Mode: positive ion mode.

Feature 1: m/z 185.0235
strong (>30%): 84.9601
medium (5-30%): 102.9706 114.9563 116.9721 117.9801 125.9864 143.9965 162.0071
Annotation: Likely calcium adduct ion: CaC5H9N2O3+. (p = 0.93). Elutes at 428 s.

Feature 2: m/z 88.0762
strong (>30%): 88.0760 [C4H10NO+ (precursor)]
medium (5-30%): 70.0306 70.0657 [C4H8N+ (H2O lost)]
weak (<5%): 60.0450 [C2H6NO+ (C2H4 lost)] 71.0133
Annotation: Ion C4H10NO+, likely [M+H]+ of C4H9NO; structure open. (p = 0.78). Elutes at 430 s.
Structure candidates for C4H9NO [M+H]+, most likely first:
2-(1-Aziridinyl)ethanol, OCCN1CC1 34%
2-aminobut-3-en-2-ol, C=CC(C)(N)O 5%
4-iminobutan-2-ol, CC(O)CC=N 4%
none of these 57%

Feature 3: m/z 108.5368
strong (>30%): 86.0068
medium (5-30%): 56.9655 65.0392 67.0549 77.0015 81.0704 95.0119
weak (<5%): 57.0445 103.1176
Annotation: Unknown. Elutes at 431 s.

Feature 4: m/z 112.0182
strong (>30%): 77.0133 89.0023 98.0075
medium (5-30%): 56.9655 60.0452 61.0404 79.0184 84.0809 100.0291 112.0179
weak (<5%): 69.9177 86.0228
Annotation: Low-mass fragments fit 60.0452 C2H6NO+. Elutes at 431 s.

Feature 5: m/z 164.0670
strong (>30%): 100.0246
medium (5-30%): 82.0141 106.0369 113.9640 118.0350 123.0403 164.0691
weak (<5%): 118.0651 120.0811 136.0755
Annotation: Likely magnesium adduct ion: MgC6H10N3O+. (p = 0.56). Elutes at 431 s.

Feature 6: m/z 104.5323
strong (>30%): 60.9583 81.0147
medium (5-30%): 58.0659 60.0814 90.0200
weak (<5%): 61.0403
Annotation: No confident match or formula. Elutes at 432 s.

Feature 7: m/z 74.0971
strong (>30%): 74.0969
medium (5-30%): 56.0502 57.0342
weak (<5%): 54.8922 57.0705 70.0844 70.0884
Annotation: Ion formula probably C4H12N+. Elutes at 434 s.

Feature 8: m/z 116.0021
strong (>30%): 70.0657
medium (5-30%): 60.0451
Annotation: Not annotated. Elutes at 434 s.

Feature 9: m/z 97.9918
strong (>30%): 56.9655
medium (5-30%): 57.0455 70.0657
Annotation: Likely inorganic or metal-containing ion. A better scan would help confirm this. (p = 0.72). Elutes at 437 s.

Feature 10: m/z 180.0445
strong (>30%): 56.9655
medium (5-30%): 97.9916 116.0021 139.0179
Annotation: Likely calcium adduct ion: CaC6H10N3O+. (p = 0.90). Elutes at 437 s.

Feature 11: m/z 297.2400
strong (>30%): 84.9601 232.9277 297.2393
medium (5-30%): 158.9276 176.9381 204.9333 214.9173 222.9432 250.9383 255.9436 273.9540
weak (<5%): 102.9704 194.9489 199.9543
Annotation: Likely inorganic or metal-containing ion. (p = 0.80). Elutes at 437 s.

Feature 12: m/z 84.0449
strong (>30%): 84.0448 [C4H6NO+ (precursor)]
medium (5-30%): 56.0502 [C3H6N+ (CO lost)]
weak (<5%): 50.0773
Annotation: The ion is C4H6NO+. A better scan would help confirm this. (p = 0.98). Elutes at 439 s.

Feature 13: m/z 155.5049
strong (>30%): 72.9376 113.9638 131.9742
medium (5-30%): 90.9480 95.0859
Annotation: Likely inorganic or metal-containing ion. (p = 0.80). Elutes at 440 s.

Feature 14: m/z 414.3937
strong (>30%): 57.0705 [C4H9+] 171.1378 [C10H19O2+] 270.2785 [C17H36NO+ (C8H16O2 lost)] 414.3927 [C25H52NO3+ (precursor)]
medium (5-30%): 70.0658 [C4H8N+] 88.0762 [C4H10NO+]
weak (<5%): 73.0293 [C3H5O2+] 117.0268 121.0354 166.9048 195.2365 372.8841
Annotation: Ion formula probably C25H52NO3+. (p = 0.53). Elutes at 441 s.

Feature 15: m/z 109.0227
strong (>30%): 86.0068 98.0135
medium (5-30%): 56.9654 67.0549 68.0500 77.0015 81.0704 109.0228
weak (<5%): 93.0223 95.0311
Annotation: No annotation. Elutes at 443 s.

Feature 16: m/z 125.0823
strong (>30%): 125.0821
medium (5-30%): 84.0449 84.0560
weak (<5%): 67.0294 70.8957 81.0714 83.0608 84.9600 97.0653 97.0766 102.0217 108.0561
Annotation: Low-mass fragments fit 97.0766 C5H9N2+, 97.0653 C6H9O+, 84.0449 C4H6NO+, 83.0608 C4H7N2+. Possible markers: 84.0449 (glutamate or glutamine fragment). Elutes at 444 s.

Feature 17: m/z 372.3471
strong (>30%): 88.0761 [C4H10NO+] 106.0865 [C4H12NO2+] 311.2939 [C20H39O2+ (C2H7NO lost)] 372.3464 [C22H46NO3+ (precursor)]
medium (5-30%): 70.0656 [C4H8N+]
weak (<5%): 57.0706 [C4H9+]
Annotation: Ion C22H46NO3+, likely [M+H]+ of C22H45NO3; structure open. Class: Fatty Acyls. (p = 0.90). Elutes at 444 s.
Structure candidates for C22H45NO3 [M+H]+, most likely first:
N,N-bis(2-hydroxyethyl)octadecanamide, CCCCCCCCCCCCCCCCCC(=O)N(CCO)CCO 30%
2-(2-hydroxyethylamino)ethyl octadecanoate, CCCCCCCCCCCCCCCCCC(=O)OCCNCCO 7%
none of these 63%

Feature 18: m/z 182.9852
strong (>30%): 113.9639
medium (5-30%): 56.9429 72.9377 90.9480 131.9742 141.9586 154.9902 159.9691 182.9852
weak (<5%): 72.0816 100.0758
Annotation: Likely inorganic or metal-containing ion. (p = 0.80). Elutes at 446 s.

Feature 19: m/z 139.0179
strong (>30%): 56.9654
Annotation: Likely calcium adduct ion: CaC4H7N2O+. (p = 0.92). Elutes at 451 s.

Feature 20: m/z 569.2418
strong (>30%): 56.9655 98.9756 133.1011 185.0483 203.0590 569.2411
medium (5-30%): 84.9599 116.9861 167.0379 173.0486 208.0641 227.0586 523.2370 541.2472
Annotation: Mass differences fit CO to 541.2472, CH2O2 to 523.2370. Low-mass fragments fit 133.1011 C10H13+. Elutes at 452 s.

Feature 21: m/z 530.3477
strong (>30%): 133.1011 [C10H13+] 189.1121 [C9H17O4+]
medium (5-30%): 57.0706 [C4H9+] 85.0651 [C5H9O+] 91.0545 [C7H7+] 111.0806 [C7H11O+] 149.0958 [C10H13O+] 171.1016 [C9H15O3+] 485.2906 [C29H41O6+ (C2H7N lost)]
weak (<5%): 127.0752 [C7H11O2+]
Annotation: Ion C31H48NO6+, likely [M+NH4]+ of C31H44O6; structure open. Class: Benzene and substituted derivatives. (p = 0.90). Elutes at 454 s.

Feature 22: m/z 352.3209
strong (>30%): 57.0706 [C4H9+] 67.0548 [C5H7+] 81.0703 [C6H9+] 95.0858 [C7H11+] 109.1014 [C8H13+] 335.2935 [C22H39O2+ (NH3 lost)] 352.3204 [C22H42NO2+ (precursor)]
medium (5-30%): 55.0550 [C4H7+] 69.0704 [C5H9+] 71.0862 [C5H11+] 79.0547 [C6H7+] 83.0860 [C6H11+] 123.1169 [C9H15+] 317.2831 [C22H37O+ (H2O + NH3 lost)]
Annotation: A weak lead: FA 22:3, C22H38O2, [M+NH4]+. (p = 0.51). Elutes at 455 s.

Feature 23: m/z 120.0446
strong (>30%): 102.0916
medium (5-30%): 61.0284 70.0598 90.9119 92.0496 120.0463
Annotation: Low-mass fragments fit 92.0496 C6H6N+. Elutes at 457 s.

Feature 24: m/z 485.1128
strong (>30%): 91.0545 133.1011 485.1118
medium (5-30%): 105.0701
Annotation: Ranked ion formulas (unconfirmed): C17H25O16+ (100% of fragment height); C21H25O11S+ (100% of fragment height). Top candidate: [M+H]+ of C17H24O16. Assuming C17H25O16+: main product ions: 133.1011 C10H13+, 105.0701 C8H9+, 91.0545 C7H7+. Elutes at 458 s.

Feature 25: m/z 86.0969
strong (>30%): 86.0969 [C5H12N+ (precursor)]
medium (5-30%): 58.0658 [C3H8N+ (C2H4 lost)] 69.0340 69.0706 [C5H9+ (NH3 lost)]
weak (<5%): 57.0580 63.9952 64.0802
Annotation: Ion C5H12N+, likely [M+H]+ of C5H11N; structure open. (p = 0.88). Elutes at 459 s.
Structure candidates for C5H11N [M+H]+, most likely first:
Piperidine, C1CCNCC1 40%
3-methylbutan-1-imine, CC(C)CC=N 10%
2-methylbutan-1-imine, CCC(C)C=N 4%
none of these 46%

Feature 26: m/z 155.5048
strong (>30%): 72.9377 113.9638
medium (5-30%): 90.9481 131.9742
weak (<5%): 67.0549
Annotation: Likely inorganic or metal-containing ion. (p = 0.80). Elutes at 460 s.

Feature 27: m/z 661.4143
strong (>30%): 661.4131 [C33H58N4NaO8+ (precursor)]
medium (5-30%): 70.0295 [C3H4NO+] 150.0523 [C6H9NNaO2+] 222.1097 263.1356 277.1518 335.1938 363.1889 377.2039 430.2666 435.2444 462.2560 [C22H37N3NaO6+ (C11H21NO2 lost)] 476.2725 [C23H39N3NaO6+ (C10H19NO2 lost)] 589.3595
Annotation: Ion C33H58N4NaO8+, likely [M+Na]+ of C33H58N4O8; structure open. Class: Peptidomimetics. (p = 0.87). Elutes at 462 s.
Structure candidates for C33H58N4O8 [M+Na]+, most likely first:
Sporidesmolide-I, CC(C)CC1N=C(O)C(C(C)C)N=C(O)C(C(C)C)OC(=O)C(CC(C)C)N(C)C(=O)C(C(C)C)N=C(O)C(C(C)C)OC1=O 16%
CC(C)CC1NC(=O)C(C(C)C)NC(=O)CC(C)COC(=O)C(CC(C)C)N(C)C(=O)C(C(C)C)NC(=O)C(C(C)C)OC1=O 14%
none of these 70%

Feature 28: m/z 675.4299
strong (>30%): 377.2040 490.2880 [C24H41N3NaO6+ (C10H19NO2 lost)] 675.4278 [C34H60N4NaO8+ (precursor)]
medium (5-30%): 150.0523 222.1097 236.1247 [C8H18N3O5+] 277.1522 349.2081 444.2820 449.2612 476.2710 603.3743
weak (<5%): 154.0836 [C6H13NNaO2+] 393.1986
Annotation: Ion formula probably C34H60N4NaO8+. (p = 0.51). Elutes at 463 s.

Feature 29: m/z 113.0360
strong (>30%): 69.0341 70.0293 [C3H4NO+ (HNCO lost)] 113.0347 [C4H5N2O2+ (precursor)]
medium (5-30%): 86.0604 90.0010 96.0083 [C4H2NO2+ (NH3 lost)]
weak (<5%): 68.0501 95.0242 [C4H3N2O+ (H2O lost)] 99.0061
Annotation: Tentatively Uracil, O=c1cc[nH]c(=O)[nH]1 (C4H4N2O2, [M+H]+). (p = 0.52). Elutes at 463 s.
Structure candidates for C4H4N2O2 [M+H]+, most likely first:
Uracil, O=c1cc[nH]c(=O)[nH]1 52%
none of these 48%

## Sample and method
MS platform: Q Exactive Plus
Sample: state: TN; extract: methanol/dichloromethane/ethyl acetate/acetonitrile 1:1:1:1; material: backyard soil; setting: city: Oak Ridge; method: C18 reverse phase, positive mode, Q Exactive Plus
Study: Universtiy of Oklahoma USA soils 2019
Keywords: soil, citizen science
